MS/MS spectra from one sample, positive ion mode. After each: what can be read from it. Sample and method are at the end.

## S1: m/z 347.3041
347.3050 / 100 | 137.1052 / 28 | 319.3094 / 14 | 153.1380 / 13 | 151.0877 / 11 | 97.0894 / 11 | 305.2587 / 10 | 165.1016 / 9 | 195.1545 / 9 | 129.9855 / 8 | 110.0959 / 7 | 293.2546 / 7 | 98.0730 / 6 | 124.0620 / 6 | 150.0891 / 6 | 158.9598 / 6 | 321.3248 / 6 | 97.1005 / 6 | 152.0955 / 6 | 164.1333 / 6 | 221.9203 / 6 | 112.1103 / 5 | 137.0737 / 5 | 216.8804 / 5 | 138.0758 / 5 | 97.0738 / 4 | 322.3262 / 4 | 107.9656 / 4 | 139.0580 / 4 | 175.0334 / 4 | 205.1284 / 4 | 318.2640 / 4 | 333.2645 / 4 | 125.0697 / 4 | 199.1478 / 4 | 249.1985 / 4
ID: Neutral losses: CO to 319.3094. Low-mass fragments fit 153.1380 C9H17N2+, 112.1103 C7H14N+, 110.0959 C7H12N+, 97.1005 C7H13+. Tentative formulas, best first: C22H39N2O+, score 0.37. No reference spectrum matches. tR 13.8 min.

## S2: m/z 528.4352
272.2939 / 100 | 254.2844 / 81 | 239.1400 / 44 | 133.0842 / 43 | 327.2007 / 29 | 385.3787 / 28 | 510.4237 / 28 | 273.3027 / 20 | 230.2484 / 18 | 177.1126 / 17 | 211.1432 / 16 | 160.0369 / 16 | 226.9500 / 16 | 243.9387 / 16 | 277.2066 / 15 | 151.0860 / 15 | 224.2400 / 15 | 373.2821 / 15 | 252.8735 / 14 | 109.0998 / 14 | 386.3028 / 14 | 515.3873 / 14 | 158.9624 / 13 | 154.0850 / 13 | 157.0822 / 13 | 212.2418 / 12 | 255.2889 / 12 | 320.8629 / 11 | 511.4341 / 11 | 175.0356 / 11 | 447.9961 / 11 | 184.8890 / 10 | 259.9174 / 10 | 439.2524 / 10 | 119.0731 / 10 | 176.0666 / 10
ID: Neutral losses: H2O to 510.4237. No formula scored well. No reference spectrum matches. tR 12.2 min.

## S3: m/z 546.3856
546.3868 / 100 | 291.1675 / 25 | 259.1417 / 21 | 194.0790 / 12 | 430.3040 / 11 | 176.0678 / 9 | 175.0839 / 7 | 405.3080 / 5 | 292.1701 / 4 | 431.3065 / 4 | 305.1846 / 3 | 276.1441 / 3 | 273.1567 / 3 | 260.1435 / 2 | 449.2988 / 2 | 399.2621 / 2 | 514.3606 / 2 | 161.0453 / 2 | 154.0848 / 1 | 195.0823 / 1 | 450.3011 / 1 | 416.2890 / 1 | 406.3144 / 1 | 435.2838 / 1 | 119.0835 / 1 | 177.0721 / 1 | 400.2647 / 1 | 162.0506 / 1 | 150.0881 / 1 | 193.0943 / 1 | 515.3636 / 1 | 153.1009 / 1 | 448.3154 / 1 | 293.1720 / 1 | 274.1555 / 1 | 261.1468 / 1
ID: Tentative formulas, best first: C29H57NO6P+, score 0.14. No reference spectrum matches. tR 12.7 min.

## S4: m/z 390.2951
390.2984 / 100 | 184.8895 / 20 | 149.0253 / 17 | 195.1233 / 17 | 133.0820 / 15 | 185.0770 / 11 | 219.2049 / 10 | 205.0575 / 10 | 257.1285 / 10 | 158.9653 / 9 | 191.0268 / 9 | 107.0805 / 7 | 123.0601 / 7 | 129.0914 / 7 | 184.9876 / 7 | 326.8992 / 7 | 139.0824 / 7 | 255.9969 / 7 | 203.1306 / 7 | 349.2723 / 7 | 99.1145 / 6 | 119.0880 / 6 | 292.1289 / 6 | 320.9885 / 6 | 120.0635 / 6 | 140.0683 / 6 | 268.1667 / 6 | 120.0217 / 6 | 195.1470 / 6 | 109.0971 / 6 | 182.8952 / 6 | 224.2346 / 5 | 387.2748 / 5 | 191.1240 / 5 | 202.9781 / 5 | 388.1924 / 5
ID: Ion formula C22H41NNaO3+; adduct and structure open. Another ion of the same compound would help confirm this. tR 12.8 min.

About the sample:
Source: Xenorhabdus
Instrument: impact
Preparation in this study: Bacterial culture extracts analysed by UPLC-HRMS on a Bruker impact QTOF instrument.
Project: Xenorhabdus Photorhabdus GoetheUni
